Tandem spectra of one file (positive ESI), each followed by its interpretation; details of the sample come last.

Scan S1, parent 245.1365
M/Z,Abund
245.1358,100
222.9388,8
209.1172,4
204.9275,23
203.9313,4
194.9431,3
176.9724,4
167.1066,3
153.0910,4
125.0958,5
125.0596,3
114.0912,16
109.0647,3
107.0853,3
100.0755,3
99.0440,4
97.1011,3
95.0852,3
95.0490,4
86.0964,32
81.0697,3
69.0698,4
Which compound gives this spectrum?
Low-mass fragments fit 153.0910 C9H13O2+, 125.0958 C8H13O+, 125.0596 C7H9O2+, 114.0912 C6H12NO+, 109.0647 C7H9O+, 107.0853 C8H11+, 100.0755 C5H10NO+, 99.0440 C5H7O2+, 97.1011 C7H13+, 95.0852 C7H11+, 95.0490 C6H7O+, 86.0964 C5H12N+, 81.0697 C6H9+, 69.0698 C5H9+. No confident formula. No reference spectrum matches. Elutes at 2.1 min.

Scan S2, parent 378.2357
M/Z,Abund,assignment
378.2361,100,C18H33N3NaO4+ precursor
361.1758,1,
360.2214,2,
360.1821,2,
333.1793,1,C16H26N2NaO4+ (C2H7N lost)
332.1943,3,C16H27N3NaO3+ (C2H6O lost)
320.1740,1,
319.1698,1,
314.1835,1,
246.1348,1,
181.0493,1,C9H9O4+
114.0913,1,C6H12NO+
70.0653,1,C4H8N+
Annotation?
Tentative composition C18H33N3NaO4+. Elutes at 2.8 min.

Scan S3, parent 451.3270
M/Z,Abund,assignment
451.3242,100,C24H43N4O4+ precursor
434.3095,5,
433.3170,22,C24H41N4O3+ (H2O lost)
406.2298,17,
394.2128,7,
393.2088,54,
360.2249,6,
338.2422,4,C18H32N3O3+
320.2326,17,C18H30N3O2+
294.1790,5,
293.1469,5,
237.1572,6,
228.1592,16,C12H22NO3+
227.1751,12,C12H23N2O2+
226.1907,6,C12H24N3O+
209.1647,9,C12H21N2O+
208.1331,33,C12H18NO2+
207.1490,11,C12H19N2O+
137.0596,19,C8H9O2+
114.0913,34,C6H12NO+
96.0807,21,C6H10N+
95.0491,6,C6H7O+
Which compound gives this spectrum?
Composition C24H43N4O4+; not identified further. Elutes at 2.9 min.
Chance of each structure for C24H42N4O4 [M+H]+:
  O=C1CCCCCNC(=O)CCCCCNC(=O)CCCCCNC(=O)CCC=CCN1 (in silico) 10%
  not listed 90%

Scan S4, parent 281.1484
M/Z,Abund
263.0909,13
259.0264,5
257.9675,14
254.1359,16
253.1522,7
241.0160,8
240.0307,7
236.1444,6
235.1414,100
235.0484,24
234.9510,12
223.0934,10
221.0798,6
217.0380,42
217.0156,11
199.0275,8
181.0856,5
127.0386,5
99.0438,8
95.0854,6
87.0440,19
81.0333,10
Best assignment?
Low-mass fragments fit 99.0438 C5H7O2+, 95.0854 C7H11+, 87.0440 C4H7O2+, 81.0333 C5H5O+. No confident formula. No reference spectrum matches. Elutes at 1.8 min.

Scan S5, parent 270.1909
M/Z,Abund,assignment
254.1685,6,
253.1643,82,C11H25O6+ (NH3 lost)
177.1121,11,C8H17O4+ (C3H11NO2 lost)
147.1014,28,C7H15O3+ from *CCOCCOCCOC
133.0859,48,C6H13O3+
114.0914,9,
109.1011,3,
104.0787,3,
103.0753,100,C5H11O2+ from *CCOCCOC
95.0853,6,C7H11+
89.0596,76,C4H9O2+
81.0698,6,C6H9+
69.0700,4,
59.0494,75,C3H7O+
Best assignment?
Likely 2,5,8,11,14-Pentaoxahexadecan-16-ol, COCCOCCOCCOCCOCCO (C11H24O6, [M+NH4]+). Likely class: Organooxygen compounds. Elutes at 1.4 min.
Chance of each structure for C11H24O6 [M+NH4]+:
  2,5,8,11,14-Pentaoxahexadecan-16-ol, COCCOCCOCCOCCOCCO 87%
  not listed 13%

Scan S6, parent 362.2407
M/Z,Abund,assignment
362.2409,100,C18H33N3NaO3+ precursor
305.1568,2,
167.0701,9,C9H11O3+
What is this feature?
Tentatively O=C1CCCCCNC(=O)CCCCCNC(=O)CCCCCN1 (C18H33N3O3, [M+Na]+). This ion alone may not settle the call. Elutes at 2.2 min.

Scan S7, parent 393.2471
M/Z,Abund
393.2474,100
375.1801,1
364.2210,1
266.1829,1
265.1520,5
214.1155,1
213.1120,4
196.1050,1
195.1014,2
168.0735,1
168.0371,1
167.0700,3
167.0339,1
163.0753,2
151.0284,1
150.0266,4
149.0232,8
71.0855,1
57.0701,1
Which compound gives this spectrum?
Low-mass fragments fit 71.0855 C5H11+, 57.0701 C4H9+. No confident formula. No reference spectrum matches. Elutes at 2.2 min.

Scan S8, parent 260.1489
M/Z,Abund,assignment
260.1498,8,C12H22NO5+ precursor
242.1382,8,C12H20NO4+ (H2O lost)
224.1292,3,
214.1436,9,C11H20NO3+ (CH2O2 lost)
213.9690,6,
195.9583,4,
190.9536,3,
172.9413,3,
115.0948,5,
114.0913,100,C6H12NO+
113.0597,4,
What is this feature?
Tentatively 6-(5-carboxypentylamino)-6-oxohexanoic acid, O=C(O)CCCCCNC(=O)CCCCC(=O)O (C12H21NO5, [M+H]+). Elutes at 2.1 min.
Chance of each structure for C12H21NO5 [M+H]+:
  6-(5-carboxypentylamino)-6-oxohexanoic acid, O=C(O)CCCCCNC(=O)CCCCC(=O)O 57%
  6-(6-aminohexanoyloxy)-6-oxohexanoic acid, NCCCCCC(=O)OC(=O)CCCCC(=O)O 4%
  not listed 39%

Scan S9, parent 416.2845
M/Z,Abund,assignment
371.2270,11,C16H35O9+ (C2H7N lost)
177.1119,15,C8H17O4+
134.0891,5,
133.0858,59,C6H13O3+
114.0914,3,
107.0702,4,
103.0389,10,C4H7O3+
90.0630,6,
89.0596,100,C4H9O2+
87.0440,7,C4H7O2+
What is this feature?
Likely formula C18H38O9 ([M+NH4]+, ion C18H42NO9+). Likely class: Organooxygen compounds. Elutes at 2.8 min.
Chance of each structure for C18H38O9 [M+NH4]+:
  3,6,9,12,15,18,21,24-octaoxahexacosan-1-ol, CCOCCOCCOCCOCCOCCOCCOCCOCCO 41%
  not listed 59%

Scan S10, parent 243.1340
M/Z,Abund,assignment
207.1375,15,
207.1012,12,
197.1287,100,C10H17N2O2+ (CH2O2 lost)
178.9744,12,
132.1019,66,C6H14NO2+
129.0656,19,C5H9N2O2+
123.0802,22,C8H11O+
114.0913,40,C6H12NO+
113.0597,16,C6H9O2+
109.1010,12,C8H13+
109.0647,12,C7H9O+
101.0960,18,C6H13O+
99.0440,14,C5H7O2+
98.9840,12,
95.0855,15,C7H11+
95.0490,16,C6H7O+
89.0597,47,C4H9O2+
86.0964,88,C5H12N+
85.0649,11,C5H9O+
84.0444,64,C4H6NO+
81.0699,14,C6H9+
57.0702,19,C4H9+
Annotation?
Likely formula C11H18N2O4 ([M+H]+, ion C11H19N2O4+). Likely class: Carboxylic acids and derivatives. Elutes at 2.1 min.
Chance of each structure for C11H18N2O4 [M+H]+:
  Pyroglutamylleucine, CC(C)CC(NC(=O)C1CCC(=O)N1)C(=O)O 13%
  CC(C)CC1NC(=O)C(CCC(=O)O)NC1=O 3%
  not listed 84%

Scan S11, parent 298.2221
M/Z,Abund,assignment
298.2209,34,C13H32NO6+ precursor
254.1674,7,
253.1641,100,C11H25O6+ (C2H7N lost)
253.1280,24,
235.1168,8,
207.1228,9,
203.0471,7,
177.1120,10,
152.0686,6,
147.1015,18,C7H15O3+
133.0857,38,C6H13O3+
131.0697,6,C6H11O3+
103.0753,42,C5H11O2+
103.0388,18,C4H7O3+
101.0598,6,C5H9O2+
95.0856,8,C7H11+
89.0596,44,C4H9O2+
87.0440,20,C4H7O2+
81.0697,6,C6H9+
72.0807,17,
59.0493,26,C3H7O+
57.0701,6,C4H9+
What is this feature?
Tentative composition C13H32NO6+. Elutes at 0.6 min.
Chance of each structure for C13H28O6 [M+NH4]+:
  1,1-diethoxy-2-[2-[2-(2-methoxyethoxy)ethoxy]ethoxy]ethane, CCOC(COCCOCCOCCOC)OCC 12%
  not listed 88%

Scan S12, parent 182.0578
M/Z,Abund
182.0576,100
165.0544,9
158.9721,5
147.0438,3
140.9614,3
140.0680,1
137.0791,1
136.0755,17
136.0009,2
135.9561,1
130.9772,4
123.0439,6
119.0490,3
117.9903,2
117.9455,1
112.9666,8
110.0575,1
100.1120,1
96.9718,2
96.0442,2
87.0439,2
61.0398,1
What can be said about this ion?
Low-mass fragments fit 123.0439 C7H7O2+, 96.0442 C5H6NO+, 87.0439 C4H7O2+. No confident formula. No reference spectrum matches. Elutes at 0.3 min.

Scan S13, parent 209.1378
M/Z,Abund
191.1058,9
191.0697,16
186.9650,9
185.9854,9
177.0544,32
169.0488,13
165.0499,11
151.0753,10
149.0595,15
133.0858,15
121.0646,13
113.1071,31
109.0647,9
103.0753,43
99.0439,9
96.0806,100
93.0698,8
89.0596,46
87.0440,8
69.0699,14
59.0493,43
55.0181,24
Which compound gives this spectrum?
Likely formula C9H20O5 ([M+H]+, ion C9H21O5+). Elutes at 0.7 min.

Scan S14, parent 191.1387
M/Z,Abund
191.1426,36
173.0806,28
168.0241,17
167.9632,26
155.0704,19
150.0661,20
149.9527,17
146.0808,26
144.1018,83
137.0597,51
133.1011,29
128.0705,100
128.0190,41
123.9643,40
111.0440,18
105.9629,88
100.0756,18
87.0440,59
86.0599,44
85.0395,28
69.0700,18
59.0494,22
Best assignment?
Tentative composition C8H19N2O3+. Elutes at 0.5 min.

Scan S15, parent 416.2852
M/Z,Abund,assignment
416.2842,14,C18H42NO9+ precursor
372.2312,5,
371.2269,47,C16H35O9+ (C2H7N lost)
327.2001,6,C14H31O8+ (C4H11NO lost)
227.1748,5,
177.1120,25,C8H17O4+
133.0858,74,C6H13O3+
114.0913,6,
89.0596,100,C4H9O2+
70.0651,5,
Annotation?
Likely formula C18H38O9 ([M+NH4]+, ion C18H42NO9+). Likely class: Organooxygen compounds. Elutes at 0.5 min.
Chance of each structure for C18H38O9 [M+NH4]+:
  3,6,9,12,15,18,21,24-octaoxahexacosan-1-ol, CCOCCOCCOCCOCCOCCOCCOCCOCCO 41%
  not listed 59%

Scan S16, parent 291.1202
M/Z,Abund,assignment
291.1193,100,C14H20NaO5+ precursor
273.1299,1,
267.8834,6,
245.0910,2,
231.1408,3,
230.1383,18,
226.9226,7,
212.1281,2,
207.0639,4,
201.1113,5,C10H17O4+ (C4H3NaO lost)
191.1064,1,
185.0800,5,C9H13O4+
184.1335,6,
165.0546,7,C9H9O3+
147.0439,6,C9H7O2+
139.0389,40,C7H7O3+
123.0438,18,C7H7O2+
101.0594,2,
99.0436,4,C5H7O2+
95.0488,2,C6H7O+
85.0645,1,
85.0394,1,
What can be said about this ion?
Tentative composition C14H20NaO5+. This ion alone may not settle the call. Elutes at 2.3 min.

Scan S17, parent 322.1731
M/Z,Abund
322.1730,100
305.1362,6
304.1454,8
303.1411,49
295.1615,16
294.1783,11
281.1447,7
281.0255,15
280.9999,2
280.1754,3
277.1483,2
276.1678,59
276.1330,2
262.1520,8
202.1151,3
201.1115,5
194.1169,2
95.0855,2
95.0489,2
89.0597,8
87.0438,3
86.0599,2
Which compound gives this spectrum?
Mass differences fit HCN to 295.1615, CO to 294.1783, CH2O2 to 276.1678, C2H4O2 to 262.1520. Low-mass fragments fit 89.0597 C4H9O2+. No confident formula. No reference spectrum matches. Elutes at 1.7 min.

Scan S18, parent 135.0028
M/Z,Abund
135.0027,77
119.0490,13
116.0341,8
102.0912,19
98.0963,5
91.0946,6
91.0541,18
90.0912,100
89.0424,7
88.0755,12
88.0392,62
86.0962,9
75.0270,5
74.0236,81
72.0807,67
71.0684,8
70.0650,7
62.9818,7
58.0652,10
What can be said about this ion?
No confident formula. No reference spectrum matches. Elutes at 0.3 min.

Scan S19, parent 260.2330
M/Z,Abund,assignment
215.1754,39,C11H23N2O2+ (C2H7N lost)
131.1178,6,C6H15N2O+
115.0946,3,
114.0913,100,C6H12NO+
95.0854,3,
What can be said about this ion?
Likely formula C13H26N2O2 ([M+NH4]+, ion C13H30N3O2+). Elutes at 2.6 min.

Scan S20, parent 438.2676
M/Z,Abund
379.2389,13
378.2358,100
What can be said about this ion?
Tentative composition C18H41NNaO9+. This ion alone may not settle the call. Some main peaks are unassigned, so the spectrum may be mixed. Elutes at 2.2 min.

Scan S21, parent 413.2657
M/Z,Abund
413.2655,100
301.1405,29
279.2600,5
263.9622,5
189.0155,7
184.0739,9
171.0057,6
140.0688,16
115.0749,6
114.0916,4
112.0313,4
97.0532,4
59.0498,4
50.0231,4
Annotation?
Low-mass fragments fit 115.0749 C6H11O2+, 114.0916 C6H12NO+. No confident formula. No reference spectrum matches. Elutes at 1.6 min.

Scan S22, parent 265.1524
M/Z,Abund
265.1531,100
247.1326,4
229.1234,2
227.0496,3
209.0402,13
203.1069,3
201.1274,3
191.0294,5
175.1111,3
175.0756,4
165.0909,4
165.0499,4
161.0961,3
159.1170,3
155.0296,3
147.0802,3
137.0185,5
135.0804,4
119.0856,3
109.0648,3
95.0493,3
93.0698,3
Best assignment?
Tentative composition C12H22N2NaO3+. This ion alone may not settle the call. Elutes at 0.9 min.

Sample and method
Source given for the study: built environment
Instrument: Q Exactive
Preparation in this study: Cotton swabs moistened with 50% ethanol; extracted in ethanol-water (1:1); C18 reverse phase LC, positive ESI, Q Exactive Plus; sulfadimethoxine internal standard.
Extract: 50% ethanol
Method: C18 positive ESI Q Exactive Plus
Material: cloth surface swab
Setting: office building
Surface location: couch_Rarmrest
Study: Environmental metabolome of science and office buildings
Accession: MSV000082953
